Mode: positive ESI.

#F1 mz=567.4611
* 67.054(454) (C5H7+)
* 69.070(480) (C5H9+)
* 81.070(943) (C6H9+)
* 83.086(300) (C6H11+)
* 93.070(241) (C7H9+)
* 95.085(1000) (C7H11+)
* 97.101(374) (C7H13+)
* 107.086(242) (C8H11+)
* 109.101(501) (C8H13+)
* 121.101(425) (C9H13+)
* 123.117(325) (C9H15+)
* 133.101(213) (C10H13+)
* 135.117(403) (C10H15+)
* 147.117(274) (C11H15+)
* 161.132(270) (C12H17+)
* 217.195(266) (C16H25+)
* 235.206(252) (C16H27O+)
* 253.215(225) (C16H29O2+)
* 261.221(360) (C18H29O+)
* 279.231(907) (C18H31O2+)
* 297.241(186) (C18H33O3+)
* 567.460(184) (precursor)
Annotation: Ion formula probably C34H63O6+. Estimated probability 0.53. Observed at 431 s.

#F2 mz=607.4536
* 293.207(51) (C16H30NaO3+)
* 337.234(765) (C18H34NaO4+)
* 338.238(36)
* 607.454(1000) (precursor)
Annotation: Ion formula probably C34H64NaO7+. A better scan would help confirm this. Estimated probability 0.86. Observed at 431 s.

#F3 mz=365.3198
* 81.070(161) (C6H9+)
* 95.085(273) (C7H11+)
* 107.085(129) (C8H11+)
* 109.101(197) (C8H13+)
* 119.086(117) (C9H11+)
* 121.101(163) (C9H13+)
* 133.101(183) (C10H13+)
* 135.117(122) (C10H15+)
* 147.117(131) (C11H15+)
* 149.133(146) (C11H17+)
* 159.117(161) (C12H15+)
* 161.132(164) (C12H17+)
* 163.148(111) (C12H19+)
* 173.132(89) (C13H17+)
* 175.148(91) (C13H19+)
* 177.163(101) (C13H21+)
* 187.148(123) (C14H19+)
* 189.164(97) (C14H21+)
* 201.164(169) (C15H21+)
* 203.179(100) (C15H23+)
* 215.179(122) (C16H23+)
* 365.320(1000) (precursor)
Annotation: Ion formula probably C27H41+. Estimated probability 0.88. Observed at 427 s.

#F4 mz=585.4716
* 67.054(86) (C5H7+)
* 69.070(90) (C5H9+)
* 81.070(456) (C6H9+)
* 83.086(86) (C6H11+)
* 85.065(62) (C5H9O+)
* 95.085(398) (C7H11+)
* 109.101(323) (C8H13+)
* 121.101(115) (C9H13+)
* 123.117(175) (C9H15+)
* 133.101(71) (C10H13+)
* 135.117(109) (C10H15+)
* 137.132(69) (C10H17+)
* 147.117(97) (C11H15+)
* 149.132(61) (C11H17+)
* 161.133(83) (C12H17+)
* 165.127(78) (C11H17O+)
* 173.117(72) (C9H17O3+)
* 217.196(74)
* 261.222(247) (C18H29O+)
* 279.231(1000) (C18H31O2+)
* 297.242(429) (C18H33O3+)
* 315.256(60)
Annotation: Ion formula probably C34H65O7+. Observed at 431 s.

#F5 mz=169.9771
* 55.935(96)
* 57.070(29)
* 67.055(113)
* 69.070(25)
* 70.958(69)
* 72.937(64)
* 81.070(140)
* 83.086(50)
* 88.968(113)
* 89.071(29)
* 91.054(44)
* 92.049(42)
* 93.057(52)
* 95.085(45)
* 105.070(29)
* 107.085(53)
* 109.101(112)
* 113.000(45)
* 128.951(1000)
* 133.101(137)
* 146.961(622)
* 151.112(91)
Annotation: Reads as iron adduct ion (FeC4H6N2O2+). Estimated probability 0.83. Observed at 429 s.

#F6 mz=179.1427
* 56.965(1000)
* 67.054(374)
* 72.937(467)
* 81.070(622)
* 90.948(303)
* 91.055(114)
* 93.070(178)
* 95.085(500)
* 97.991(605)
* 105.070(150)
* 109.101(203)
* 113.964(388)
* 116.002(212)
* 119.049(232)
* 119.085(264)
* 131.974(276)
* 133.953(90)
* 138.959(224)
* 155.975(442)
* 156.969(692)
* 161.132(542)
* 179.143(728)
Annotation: Ion formula probably C12H19O+. Some main peaks are unassigned, so the spectrum may be mixed. Observed at 432 s.

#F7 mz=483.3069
* 53.070(23)
* 55.055(29)
* 57.034(44) (C3H5O+)
* 57.060(25)
* 57.070(41) (C4H9+)
* 60.959(20)
* 69.070(32)
* 71.086(29)
* 81.070(37)
* 83.086(47) (C6H11+)
* 95.086(45) (C7H11+)
* 97.101(63) (C7H13+)
* 98.984(445) (H4O4P+)
* 132.056(29)
* 135.839(28)
* 155.010(1000) (C3H8O5P+)
* 173.021(109) (C3H10O6P+)
* 229.047(141) (C6H14O7P+)
* 342.395(27)
* 389.927(27)
* 451.316(32)
Annotation: Tentatively the lipid LPG O-17:1 (C23H47O8P, [M+H]+). Estimated probability 0.54. Observed at 421 s.

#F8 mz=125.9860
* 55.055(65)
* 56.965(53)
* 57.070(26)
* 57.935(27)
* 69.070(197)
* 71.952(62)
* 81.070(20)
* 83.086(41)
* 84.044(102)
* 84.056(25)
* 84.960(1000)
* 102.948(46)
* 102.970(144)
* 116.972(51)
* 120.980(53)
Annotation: Reads as calcium adduct ion (CaC3H4NO2+). Estimated probability 0.65. Observed at 429 s.

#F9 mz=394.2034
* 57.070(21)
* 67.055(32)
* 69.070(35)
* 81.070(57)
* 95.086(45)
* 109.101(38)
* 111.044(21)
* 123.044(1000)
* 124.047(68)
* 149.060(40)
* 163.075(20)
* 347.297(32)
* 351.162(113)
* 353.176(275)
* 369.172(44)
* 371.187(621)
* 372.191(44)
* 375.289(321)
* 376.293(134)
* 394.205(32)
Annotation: Small ions: 123.044 C7H7O2+, 81.070 C6H9+. Observed at 431 s.

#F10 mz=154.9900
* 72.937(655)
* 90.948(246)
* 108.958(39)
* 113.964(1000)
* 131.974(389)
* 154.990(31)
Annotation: Reads as inorganic or metal-containing ion. Estimated probability 0.80. Observed at 429 s.

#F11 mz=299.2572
* 55.055(322) (C4H7+)
* 57.070(1000) (C4H9+)
* 67.055(413) (C5H7+)
* 69.070(533) (C5H9+)
* 71.086(866) (C5H11+)
* 81.070(988) (C6H9+)
* 83.086(724) (C6H11+)
* 95.085(668) (C7H11+)
* 97.101(712) (C7H13+)
* 107.086(298) (C8H11+)
* 109.101(445) (C8H13+)
* 111.117(334) (C8H15+)
* 119.085(233) (C9H11+)
* 121.101(223) (C9H13+)
* 123.117(502) (C9H15+)
* 133.101(235) (C10H13+)
* 135.117(142) (C10H15+)
* 141.127(801) (C9H17O+)
* 245.226(363) (C18H29+ (loss of 3 H2O))
* 253.253(263) (C17H33O+ (loss of CH2O2))
* 263.237(233) (C18H31O+ (loss of 2 H2O))
* 299.258(334) (precursor)
Annotation: C18H35O3+; most likely C18H34O3 as [M+H]+. No structure assigned. Class: Fatty Acyls. Estimated probability 0.83. Observed at 429 s.
Chance of each structure for C18H34O3 [M+H]+: 9-Oxooctadecanoic acid, CCCCCCCCCC(=O)CCCCCCCC(=O)O (0.30) | 10-Oxooctadecanoic acid, CCCCCCCCC(=O)CCCCCCCCC(=O)O (0.05) | FA 18:1+1O, CCCCCCCCC1OC1CCCCCCCC(=O)O (0.04) | none of these (0.61)

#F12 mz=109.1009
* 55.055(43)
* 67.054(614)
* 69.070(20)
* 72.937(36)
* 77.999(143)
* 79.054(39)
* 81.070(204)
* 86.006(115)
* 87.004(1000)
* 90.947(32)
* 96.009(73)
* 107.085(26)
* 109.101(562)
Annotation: Composition C8H13+; not identified further. Observed at 427 s.

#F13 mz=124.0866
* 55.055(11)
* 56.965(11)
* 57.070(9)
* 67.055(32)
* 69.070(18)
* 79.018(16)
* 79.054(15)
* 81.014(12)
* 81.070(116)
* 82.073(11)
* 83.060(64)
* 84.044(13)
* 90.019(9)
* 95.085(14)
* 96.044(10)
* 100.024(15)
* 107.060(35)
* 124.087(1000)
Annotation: Composition C6H10N3+; not identified further. Observed at 427 s.

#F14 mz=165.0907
* 67.054(107) (C5H7+ (loss of C5H6O2))
* 72.937(22)
* 81.070(92) (C6H9+ (loss of C4H4O2))
* 83.060(28)
* 95.085(84) (C7H11+ (loss of C3H2O2))
* 100.024(24)
* 105.070(34) (C8H9+ (loss of C2H4O2))
* 107.060(47)
* 107.085(36) (C8H11+ (loss of C2H2O2))
* 109.101(176) (C8H13+ (loss of C2O2))
* 113.963(75)
* 115.964(76)
* 116.972(29)
* 119.085(98) (C9H11+ (loss of CH2O2))
* 121.101(29) (C9H13+ (loss of CO2))
* 122.072(46) (C8H10O+•)
* 124.087(63)
* 137.096(343) (C9H13O+ (loss of CO))
* 142.967(166)
* 147.117(62)
* 148.087(50)
* 165.091(1000) (precursor)
Annotation: [M+H]+ of C10H12O2; best candidate, uncertain: Duroquinone, CC1=C(C)C(=O)C(C)=C(C)C1=O. Estimated probability 0.59. Observed at 428 s.
Chance of each structure for C10H12O2 [M+H]+: Duroquinone, CC1=C(C)C(=O)C(C)=C(C)C1=O (0.59) | CC1=C2CCC(C)C=C2OC1=O (0.04) | none of these (0.37)

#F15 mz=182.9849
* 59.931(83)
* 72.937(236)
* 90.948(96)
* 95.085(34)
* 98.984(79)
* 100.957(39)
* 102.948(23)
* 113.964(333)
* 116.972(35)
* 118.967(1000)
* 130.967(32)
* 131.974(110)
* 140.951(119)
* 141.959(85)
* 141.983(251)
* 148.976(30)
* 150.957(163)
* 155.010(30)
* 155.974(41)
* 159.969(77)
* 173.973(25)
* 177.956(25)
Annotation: Reads as inorganic or metal-containing ion. Estimated probability 0.80. Observed at 432 s.

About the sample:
Species: Mus musculus
Mass spectrometer: Q Exactive
Sleep: sleep deprivation
Treatment: BBS (control)
Strain: C57BL/6N
Extract: methanol-water (1:1)
Material: stool
Time: necropsy
Method: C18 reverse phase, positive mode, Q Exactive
Latitude and longitude as deposited: 42.06 N, 87.67 W
Dataset: ONR Primary - Stool
Keywords: sleep, GNPS, ONR, Stool, Metabolomics
Repository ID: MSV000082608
